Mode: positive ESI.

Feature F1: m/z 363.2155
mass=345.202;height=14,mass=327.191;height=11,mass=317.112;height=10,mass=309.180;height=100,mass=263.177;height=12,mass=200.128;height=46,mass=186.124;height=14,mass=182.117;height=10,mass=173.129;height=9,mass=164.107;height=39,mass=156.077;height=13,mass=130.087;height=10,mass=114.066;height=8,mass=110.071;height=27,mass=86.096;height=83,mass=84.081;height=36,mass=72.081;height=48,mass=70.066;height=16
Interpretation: By mass alone: 164.107 C10H14NO+, 130.087 C6H12NO2+, 110.071 C5H8N3+, 86.096 C5H12N+, 84.081 C5H10N+, 72.081 C4H10N+, 70.066 C4H8N+. Often a marker: 110.071 (histidine immonium), 86.096 (leucine or isoleucine immonium), 84.081 (lysine or pipecolate immonium); isomers are possible. Candidate ion formulas, none certain: C17H27N6O3+ (score 0.15, explains 93%). Elutes at 53 s.

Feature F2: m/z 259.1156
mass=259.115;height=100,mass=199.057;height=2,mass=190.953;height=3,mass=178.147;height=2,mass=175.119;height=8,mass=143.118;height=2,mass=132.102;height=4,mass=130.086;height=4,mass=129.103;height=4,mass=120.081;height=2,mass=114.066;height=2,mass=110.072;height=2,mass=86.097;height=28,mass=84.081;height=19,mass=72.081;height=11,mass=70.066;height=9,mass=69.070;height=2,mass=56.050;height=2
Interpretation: By mass alone: 143.118 C7H15N2O+, 130.086 C6H12NO2+, 129.103 C6H13N2O+, 120.081 C8H10N+, 86.097 C5H12N+, 84.081 C5H10N+, 72.081 C4H10N+, 70.066 C4H8N+, 69.070 C5H9+, 56.050 C3H6N+. Often a marker: 86.097 (leucine or isoleucine immonium), 84.081 (lysine or pipecolate immonium), 70.066 (proline immonium); isomers are possible. Elutes at 57 s.

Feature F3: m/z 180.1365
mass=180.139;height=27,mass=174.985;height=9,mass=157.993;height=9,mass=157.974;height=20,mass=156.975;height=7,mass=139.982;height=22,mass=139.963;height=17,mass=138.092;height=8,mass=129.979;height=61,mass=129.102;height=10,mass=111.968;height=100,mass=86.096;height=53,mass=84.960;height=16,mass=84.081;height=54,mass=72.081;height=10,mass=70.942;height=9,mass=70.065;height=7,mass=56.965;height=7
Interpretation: Tentative composition C11H18NO+. Some main peaks are unassigned, so the spectrum may be mixed. Elutes at 61 s.

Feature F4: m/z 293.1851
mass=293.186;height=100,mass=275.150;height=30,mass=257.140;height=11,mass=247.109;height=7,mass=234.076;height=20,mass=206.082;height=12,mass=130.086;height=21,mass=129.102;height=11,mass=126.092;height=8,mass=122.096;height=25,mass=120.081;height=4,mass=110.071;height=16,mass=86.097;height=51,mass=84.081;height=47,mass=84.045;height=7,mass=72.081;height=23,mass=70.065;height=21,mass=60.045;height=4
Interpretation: By mass alone: 129.102 C6H13N2O+, 126.092 C7H12NO+, 122.096 C8H12N+, 120.081 C8H10N+, 86.097 C5H12N+, 84.081 C5H10N+, 84.045 C4H6NO+, 72.081 C4H10N+, 70.065 C4H8N+, 60.045 C2H6NO+. Often a marker: 86.097 (leucine or isoleucine immonium), 84.081 (lysine or pipecolate immonium), 70.065 (proline immonium); isomers are possible. Elutes at 38 s.

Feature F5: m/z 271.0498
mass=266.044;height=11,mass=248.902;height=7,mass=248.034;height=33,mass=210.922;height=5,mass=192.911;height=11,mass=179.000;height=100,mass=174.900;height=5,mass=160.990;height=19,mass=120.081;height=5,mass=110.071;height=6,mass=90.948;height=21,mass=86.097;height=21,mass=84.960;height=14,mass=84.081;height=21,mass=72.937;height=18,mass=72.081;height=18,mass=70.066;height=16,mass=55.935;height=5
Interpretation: Probably not a sample metabolite as such: iron adduct ion, FeC10H17NO4+. Elutes at 63 s.

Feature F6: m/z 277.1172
mass=277.118;height=100 "C14H17N2O4+ precursor",mass=253.880;height=10,mass=231.113;height=30 "C13H15N2O2+ loss of CH2O2",mass=213.923;height=10,mass=191.082;height=8 "C10H11N2O2+ loss of C4H6O2",mass=185.108;height=7 "C12H13N2+ loss of C2H4O4",mass=147.113;height=8,mass=136.076;height=22 "C8H10NO+ loss of C6H7NO3",mass=132.102;height=9,mass=130.086;height=12 "C6H12NO2+ loss of C8H5NO2",mass=120.081;height=13 "C8H10N+ loss of C6H7NO4",mass=118.087;height=61 "C5H12NO2+ loss of C9H5NO2",mass=100.076;height=34 "C5H10NO+ loss of C9H7NO3",mass=86.097;height=55 "C5H12N+ loss of C9H5NO4",mass=84.081;height=37 "C5H10N+ loss of C9H7NO4",mass=84.045;height=12 "C4H6NO+ loss of C10H11NO3",mass=72.081;height=36 "C4H10N+",mass=70.066;height=35 "C4H8N+"
Interpretation: Likely formula C14H16N2O4 ([M+H]+, ion C14H17N2O4+). Elutes at 46 s.

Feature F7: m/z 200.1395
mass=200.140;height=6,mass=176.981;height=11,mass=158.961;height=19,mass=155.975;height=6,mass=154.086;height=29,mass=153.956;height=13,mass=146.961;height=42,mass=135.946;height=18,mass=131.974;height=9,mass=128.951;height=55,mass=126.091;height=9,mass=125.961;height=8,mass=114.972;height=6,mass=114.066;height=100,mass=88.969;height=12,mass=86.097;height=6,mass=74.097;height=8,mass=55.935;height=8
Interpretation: Tentative composition C9H18N3O2+. Possibly formed in the source. Some main peaks are unassigned, so the spectrum may be mixed. Elutes at 54 s.

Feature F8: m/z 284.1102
mass=284.111;height=100 "C11H19NNaO6+ precursor",mass=196.096;height=24 "C8H15NNaO3+ loss of C3H4O3",mass=184.063;height=7,mass=166.051;height=44 "C8H8NO3+ loss of C3H11NaO3",mass=156.077;height=11,mass=138.055;height=8 "C7H8NO2+ loss of C4H11NaO4",mass=136.076;height=11 "C8H10NO+ loss of C3H9NaO5",mass=129.016;height=13 "C3H6NaO4+ loss of C8H13NO2",mass=126.092;height=9 "C7H12NO+ loss of C4H7NaO5",mass=120.081;height=11 "C8H10N+ loss of C3H9NaO6",mass=114.066;height=35,mass=110.071;height=9,mass=89.060;height=29 "C4H9O2+ loss of C7H10NNaO4",mass=86.096;height=15 "C5H12N+ loss of C6H7NaO6",mass=84.081;height=32 "C5H10N+",mass=72.081;height=12 "C4H10N+",mass=70.066;height=28 "C4H8N+",mass=69.070;height=10 "C5H9+"
Interpretation: Tentative composition C11H19NNaO6+. Another ion of the same compound would help confirm this. Elutes at 57 s.

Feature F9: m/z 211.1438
mass=211.144;height=100 "C11H19N2O2+ precursor",mass=194.082;height=11,mass=193.929;height=11,mass=193.133;height=12,mass=175.148;height=11,mass=166.086;height=24 "C9H12NO2+ loss of C2H7N",mass=166.062;height=88,mass=156.115;height=17,mass=136.075;height=10 "C8H10NO+ loss of C3H9NO",mass=133.101;height=10 "C10H13+ loss of CH6N2O2",mass=129.103;height=11 "C6H13N2O+ loss of C5H6O",mass=124.076;height=10 "C7H10NO+ loss of C4H9NO",mass=120.081;height=32 "C8H10N+ loss of C3H9NO2",mass=96.045;height=35 "C5H6NO+ loss of C6H13NO",mass=86.097;height=35 "C5H12N+ loss of C6H7NO2",mass=84.081;height=47 "C5H10N+ loss of C6H9NO2",mass=71.049;height=10 "C4H7O+ loss of C7H12N2O",mass=70.066;height=38 "C4H8N+ loss of C7H11NO2"
Interpretation: Tentative composition C11H19N2O2+. Elutes at 65 s.

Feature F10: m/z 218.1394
mass=194.943;height=17,mass=190.952;height=43,mass=175.119;height=27,mass=172.953;height=29,mass=172.942;height=28,mass=172.133;height=39 "C9H18NO2+ loss of CH2O2",mass=148.060;height=28 "C5H10NO4+ loss of C5H10",mass=132.102;height=22 "C6H14NO2+ loss of C4H6O2",mass=130.050;height=51 "C5H8NO3+ loss of C5H12O",mass=120.081;height=100 "C8H10N+ loss of C2H10O4",mass=114.066;height=83,mass=112.112;height=14 "C7H14N+ loss of C3H6O4",mass=86.097;height=52 "C5H12N+ loss of C5H8O4",mass=84.081;height=14 "C5H10N+ loss of C5H10O4",mass=84.044;height=21 "C4H6NO+ loss of C6H14O3",mass=72.081;height=18 "C4H10N+ loss of C6H10O4",mass=70.066;height=14 "C4H8N+ loss of C6H12O4",mass=60.045;height=14 "C2H6NO+ loss of C8H14O3"
Interpretation: Tentative composition C10H20NO4+. Elutes at 42 s.

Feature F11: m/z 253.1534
mass=253.154;height=100 "C11H22N2NaO3+ precursor",mass=235.144;height=7,mass=208.097;height=7,mass=193.097;height=8,mass=190.123;height=6,mass=166.087;height=35 "C9H12NO2+ loss of C2H10NNaO",mass=136.076;height=29 "C8H10NO+ loss of C3H12NNaO2",mass=130.087;height=8 "C6H12NO2+ loss of C5H10NNaO",mass=129.102;height=9 "C6H13N2O+ loss of C5H9NaO2",mass=120.081;height=39 "C8H10N+ loss of C3H12NNaO3",mass=103.038;height=6 "C4H7O3+ loss of C7H15N2Na",mass=87.044;height=8 "C4H7O2+ loss of C7H15N2NaO",mass=86.097;height=30 "C5H12N+ loss of C6H10NNaO3",mass=84.081;height=43 "C5H10N+ loss of C6H12NNaO3",mass=72.081;height=11 "C4H10N+ loss of C7H12NNaO3",mass=70.066;height=14 "C4H8N+ loss of C7H14NNaO3",mass=69.070;height=7 "C5H9+ loss of C6H13N2NaO3",mass=60.045;height=11 "C2H6NO+ loss of C9H16NNaO2"
Interpretation: Likely formula C11H22N2O3 ([M+Na]+, ion C11H22N2NaO3+). Class: Carboxylic acids and derivatives. Elutes at 62 s.

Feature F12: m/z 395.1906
mass=276.134;height=18 "C14H18N3O3+ loss of C4H9NO3",mass=214.119;height=10 "C9H16N3O3+ loss of C9H11NO3",mass=212.104;height=6 "C9H14N3O3+ loss of C9H13NO3",mass=186.124;height=48 "C8H16N3O2+",mass=169.098;height=9 "C8H13N2O2+",mass=165.103;height=18 "C9H13N2O+",mass=156.077;height=6 "C6H10N3O2+",mass=141.102;height=7 "C7H13N2O+",mass=130.086;height=6 "C6H12NO2+",mass=129.102;height=7 "C6H13N2O+",mass=127.087;height=5 "C6H11N2O+",mass=120.081;height=100 "C8H10N+",mass=114.066;height=5 "C4H8N3O+",mass=86.096;height=49 "C5H12N+",mass=84.081;height=25 "C5H10N+",mass=74.060;height=6 "C3H8NO+",mass=72.081;height=64 "C4H10N+",mass=70.066;height=23 "C4H8N+"
Interpretation: [M+H]+ of C18H26N4O6; probably Phe-Gln-Thr, CC(O)C(NC(=O)C(CCC(N)=O)NC(=O)C(N)Cc1ccccc1)C(=O)O or a near isomer. Class: Polypeptides. Elutes at 55 s.
Chance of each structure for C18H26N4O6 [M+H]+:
- Phe-Gln-Thr, CC(O)C(NC(=O)C(CCC(N)=O)NC(=O)C(N)Cc1ccccc1)C(=O)O: 0.72
- not listed: 0.28

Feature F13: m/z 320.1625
mass=320.161;height=20 "C13H26N3O4S+ precursor",mass=245.131;height=8,mass=221.096;height=6 "C8H17N2O3S+ loss of C5H9NO",mass=217.136;height=24,mass=172.116;height=6,mass=171.113;height=27 "C8H15N2O2+ loss of C5H11NO2S",mass=150.058;height=41 "C5H12NO2S+ loss of C8H14N2O2",mass=143.118;height=54 "C7H15N2O+ loss of C6H11NO3S",mass=130.086;height=6 "C6H12NO2+ loss of C7H14N2O2S",mass=120.081;height=20 "C8H10N+",mass=116.071;height=8 "C5H10NO2+",mass=110.072;height=8 "C5H8N3+",mass=104.053;height=19 "C4H10NS+",mass=86.097;height=56 "C5H12N+",mass=84.081;height=27 "C5H10N+",mass=84.045;height=6 "C4H6NO+",mass=72.081;height=100 "C4H10N+",mass=70.066;height=39 "C4H8N+"
Interpretation: Likely formula C13H25N3O4S ([M+H]+, ion C13H26N3O4S+). Elutes at 57 s.
Chance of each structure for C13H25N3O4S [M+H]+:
- Val-Ala-Met, CSCCC(NC(=O)C(C)NC(=O)C(N)C(C)C)C(=O)O: 0.28
- not listed: 0.72

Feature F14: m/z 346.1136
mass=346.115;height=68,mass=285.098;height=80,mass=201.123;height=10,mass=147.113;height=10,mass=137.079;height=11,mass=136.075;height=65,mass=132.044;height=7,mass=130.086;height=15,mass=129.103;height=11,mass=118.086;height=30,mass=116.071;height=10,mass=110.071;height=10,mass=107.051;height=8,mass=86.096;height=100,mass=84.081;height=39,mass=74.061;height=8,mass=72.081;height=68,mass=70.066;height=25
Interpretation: By mass alone: 130.086 C6H12NO2+, 129.103 C6H13N2O+, 118.086 C5H12NO2+, 116.071 C5H10NO2+, 110.071 C5H8N3+, 86.096 C5H12N+, 84.081 C5H10N+, 74.061 C3H8NO+, 72.081 C4H10N+, 70.066 C4H8N+. Often a marker: 86.096 (leucine or isoleucine immonium), 84.081 (lysine or pipecolate immonium), 70.066 (proline immonium); isomers are possible. Elutes at 54 s.

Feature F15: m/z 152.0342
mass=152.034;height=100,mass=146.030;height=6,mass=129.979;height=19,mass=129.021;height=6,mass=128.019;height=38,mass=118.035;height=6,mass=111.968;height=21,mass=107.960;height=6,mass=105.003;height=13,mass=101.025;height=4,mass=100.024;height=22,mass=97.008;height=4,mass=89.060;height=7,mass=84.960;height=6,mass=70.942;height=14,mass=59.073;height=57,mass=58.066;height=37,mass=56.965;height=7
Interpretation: By mass alone: 89.060 C4H9O2+. Elutes at 60 s.

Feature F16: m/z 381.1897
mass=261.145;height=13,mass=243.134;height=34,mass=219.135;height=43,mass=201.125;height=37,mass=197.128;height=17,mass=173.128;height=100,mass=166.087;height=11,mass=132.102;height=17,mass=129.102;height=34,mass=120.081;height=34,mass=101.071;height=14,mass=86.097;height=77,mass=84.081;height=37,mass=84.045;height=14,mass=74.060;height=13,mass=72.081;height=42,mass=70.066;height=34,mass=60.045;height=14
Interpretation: By mass alone: 166.087 C9H12NO2+, 132.102 C6H14NO2+, 129.102 C6H13N2O+, 120.081 C8H10N+, 101.071 C4H9N2O+, 86.097 C5H12N+, 84.081 C5H10N+, 84.045 C4H6NO+, 74.060 C3H8NO+, 72.081 C4H10N+, 70.066 C4H8N+, 60.045 C2H6NO+. Often a marker: 120.081 (phenylalanine immonium), 86.097 (leucine or isoleucine immonium), 84.081 (lysine or pipecolate immonium); isomers are possible. Elutes at 57 s.

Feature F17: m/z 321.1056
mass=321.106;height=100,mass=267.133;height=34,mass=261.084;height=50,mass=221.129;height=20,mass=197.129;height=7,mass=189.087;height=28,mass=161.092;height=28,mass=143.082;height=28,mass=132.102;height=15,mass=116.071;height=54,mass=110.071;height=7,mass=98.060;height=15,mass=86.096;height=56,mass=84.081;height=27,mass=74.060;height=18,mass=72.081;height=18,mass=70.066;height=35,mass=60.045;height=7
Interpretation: Precursor loses C2H4O2 to 261.084. By mass alone: 161.092 C6H13N2O3+, 143.082 C6H11N2O2+, 132.102 C6H14NO2+, 116.071 C5H10NO2+, 110.071 C5H8N3+, 98.060 C5H8NO+, 86.096 C5H12N+, 84.081 C5H10N+, 74.060 C3H8NO+, 72.081 C4H10N+, 70.066 C4H8N+, 60.045 C2H6NO+. Often a marker: 86.096 (leucine or isoleucine immonium), 84.081 (lysine or pipecolate immonium), 70.066 (proline immonium); isomers are possible. Elutes at 40 s.

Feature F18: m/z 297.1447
mass=297.143;height=100 "C14H21N2O5+ precursor",mass=280.117;height=34,mass=278.148;height=7,mass=262.106;height=9,mass=234.113;height=24 "C13H16NO3+ loss of CH5NO2",mass=192.102;height=20 "C11H14NO2+ loss of C3H7NO3",mass=136.076;height=10 "C8H10NO+ loss of C6H11NO4",mass=130.086;height=20 "C6H12NO2+ loss of C8H9NO3",mass=129.102;height=7 "C6H13N2O+ loss of C8H8O4",mass=126.055;height=7 "C6H8NO2+ loss of C8H13NO3",mass=122.071;height=20,mass=120.081;height=26 "C8H10N+ loss of C6H11NO5",mass=116.071;height=8 "C5H10NO2+ loss of C9H11NO3",mass=87.044;height=7 "C4H7O2+",mass=86.097;height=18 "C5H12N+",mass=84.081;height=46 "C5H10N+",mass=72.081;height=15 "C4H10N+",mass=70.065;height=32 "C4H8N+"
Interpretation: Tentative composition C14H21N2O5+. Elutes at 45 s.

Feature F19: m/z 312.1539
mass=312.153;height=54 "C12H23N3NaO5+ precursor",mass=252.135;height=20 "C12H18N3O3+ loss of H5NaO2",mass=215.139;height=28 "C10H19N2O3+ loss of C2H4NNaO2",mass=213.124;height=9 "C10H17N2O3+ loss of C2H6NNaO2",mass=206.129;height=18 "C11H16N3O+ loss of CH7NaO4",mass=199.068;height=10 "C6H12N2NaO4+ loss of C6H11NO",mass=169.134;height=22 "C9H17N2O+ loss of C3H6NNaO4",mass=136.076;height=11 "C8H10NO+ loss of C4H13N2NaO4",mass=130.086;height=10 "C6H12NO2+ loss of C6H11N2NaO3",mass=120.081;height=21 "C8H10N+ loss of C4H13N2NaO5",mass=116.071;height=20 "C5H10NO2+ loss of C7H13N2NaO3",mass=114.066;height=23 "C4H8N3O+ loss of C8H15NaO4",mass=110.071;height=25 "C5H8N3+",mass=86.097;height=47 "C5H12N+",mass=84.081;height=49 "C5H10N+",mass=84.045;height=8 "C4H6NO+",mass=72.081;height=35 "C4H10N+",mass=70.065;height=100 "C4H8N+"
Interpretation: Likely formula C12H23N3O5 ([M+Na]+, ion C12H23N3NaO5+). Another ion of the same compound would help confirm this. Elutes at 39 s.

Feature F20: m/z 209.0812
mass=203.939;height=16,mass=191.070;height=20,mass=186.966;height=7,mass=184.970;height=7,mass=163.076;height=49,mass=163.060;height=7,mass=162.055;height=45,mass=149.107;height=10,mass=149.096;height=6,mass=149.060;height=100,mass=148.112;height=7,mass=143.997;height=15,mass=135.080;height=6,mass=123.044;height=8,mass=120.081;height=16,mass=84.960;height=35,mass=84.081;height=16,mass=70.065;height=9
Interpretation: Precursor loses H2O to 191.070, CH2O2 to 163.076, C2H4O2 to 149.060. By mass alone: 123.044 C7H7O2+, 70.065 C4H8N+. Elutes at 59 s.

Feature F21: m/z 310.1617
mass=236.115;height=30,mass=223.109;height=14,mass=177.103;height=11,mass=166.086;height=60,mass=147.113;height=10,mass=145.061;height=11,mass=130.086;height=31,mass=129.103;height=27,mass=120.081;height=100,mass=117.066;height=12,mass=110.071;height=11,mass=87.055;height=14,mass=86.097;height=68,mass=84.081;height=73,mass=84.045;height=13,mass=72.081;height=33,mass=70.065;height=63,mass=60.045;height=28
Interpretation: By mass alone: 147.113 C6H15N2O2+, 145.061 C5H9N2O3+, 130.086 C6H12NO2+, 129.103 C6H13N2O+, 120.081 C8H10N+, 117.066 C4H9N2O2+, 110.071 C5H8N3+, 87.055 C3H7N2O+, 86.097 C5H12N+, 84.081 C5H10N+, 84.045 C4H6NO+, 72.081 C4H10N+, 70.065 C4H8N+, 60.045 C2H6NO+. Often a marker: 120.081 (phenylalanine immonium), 86.097 (leucine or isoleucine immonium), 84.081 (lysine or pipecolate immonium); isomers are possible. Elutes at 58 s.

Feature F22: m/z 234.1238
mass=234.125;height=6 "C12H16N3O2+ precursor",mass=210.951;height=6,mass=193.930;height=3,mass=191.137;height=3,mass=190.134;height=100 "C11H16N3+ loss of CO2",mass=146.096;height=10 "C10H12N+ loss of C2H4N2O2",mass=131.975;height=3,mass=113.964;height=9,mass=108.081;height=28 "C7H10N+ loss of C5H6N2O2",mass=96.081;height=24 "C6H10N+ loss of C6H6N2O2",mass=95.060;height=63 "C5H7N2+ loss of C7H9NO2",mass=86.097;height=8 "C5H12N+ loss of C7H4N2O2",mass=84.960;height=5,mass=84.081;height=6 "C5H10N+ loss of C7H6N2O2",mass=83.061;height=3,mass=74.060;height=6 "C3H8NO+ loss of C9H8N2O",mass=72.081;height=5 "C4H10N+ loss of C8H6N2O2",mass=70.066;height=5 "C4H8N+ loss of C8H8N2O2"
Interpretation: Tentative composition C12H16N3O2+. Elutes at 60 s.
Chance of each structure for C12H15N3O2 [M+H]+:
- Cc1ccc(C)n1C(Cc1cnc[nH]1)C(=O)O: 0.41
- Cc1cc(C(=O)O)c(C)n1CCc1cnc[nH]1: 0.09
- not listed: 0.50

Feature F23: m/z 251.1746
mass=251.176;height=39 "C14H23N2O2+ precursor",mass=232.928;height=5,mass=196.144;height=4,mass=190.124;height=4,mass=187.145;height=4 "C9H19N2O2+ loss of C5H4",mass=175.119;height=5,mass=149.060;height=4,mass=147.113;height=5 "C6H15N2O2+ loss of C8H8",mass=134.032;height=4,mass=130.086;height=21 "C6H12NO2+ loss of C8H11N",mass=129.102;height=7 "C6H13N2O+ loss of C8H10O",mass=120.081;height=4 "C8H10N+ loss of C6H13NO2",mass=86.097;height=100 "C5H12N+ loss of C9H11NO2",mass=84.960;height=6,mass=84.081;height=24 "C5H10N+ loss of C9H13NO2",mass=84.044;height=4 "C4H6NO+ loss of C10H17NO",mass=72.081;height=12 "C4H10N+ loss of C10H13NO2",mass=70.065;height=11 "C4H8N+ loss of C10H15NO2"
Interpretation: Tentative composition C14H23N2O2+. Elutes at 66 s.

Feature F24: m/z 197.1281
mass=197.128;height=100 "C10H17N2O2+ precursor",mass=179.118;height=25 "C10H15N2O+ loss of H2O",mass=179.084;height=43,mass=179.069;height=12,mass=174.985;height=35,mass=172.953;height=11,mass=168.102;height=29 "C9H14NO2+ loss of CH3N",mass=152.071;height=21 "C8H10NO2+ loss of C2H7N",mass=151.087;height=11 "C8H11N2O+ loss of C2H6O",mass=151.075;height=20 "C9H11O2+ loss of CH6N2",mass=150.091;height=11 "C9H12NO+ loss of CH5NO",mass=137.060;height=46 "C8H9O2+ loss of C2H8N2",mass=136.075;height=67 "C8H10NO+ loss of C2H7NO",mass=120.081;height=66 "C8H10N+ loss of C2H7NO2",mass=119.049;height=24 "C8H7O+ loss of C2H10N2O",mass=84.081;height=74 "C5H10N+ loss of C5H7NO2",mass=72.081;height=25 "C4H10N+ loss of C6H7NO2",mass=70.065;height=33 "C4H8N+ loss of C6H9NO2"
Interpretation: Likely formula C10H13NO2 ([M+NH4]+, ion C10H17N2O2+). Elutes at 40 s.
Chance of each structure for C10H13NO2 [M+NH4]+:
- Methyl l-phenylalaninate, COC(=O)C(N)Cc1ccccc1: 0.07
- N-Methylphenylalanine, CNC(Cc1ccccc1)C(=O)O: 0.07
- not listed: 0.86

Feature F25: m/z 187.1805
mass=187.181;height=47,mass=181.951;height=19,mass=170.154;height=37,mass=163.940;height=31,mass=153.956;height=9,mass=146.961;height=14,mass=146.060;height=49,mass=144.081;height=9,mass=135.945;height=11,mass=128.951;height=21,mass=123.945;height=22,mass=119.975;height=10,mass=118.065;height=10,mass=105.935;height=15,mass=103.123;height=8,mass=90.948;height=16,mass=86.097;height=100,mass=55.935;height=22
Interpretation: Likely formula C10H22N2O ([M+H]+, ion C10H23N2O+). Some main peaks are unassigned, so the spectrum may be mixed. Elutes at 60 s.
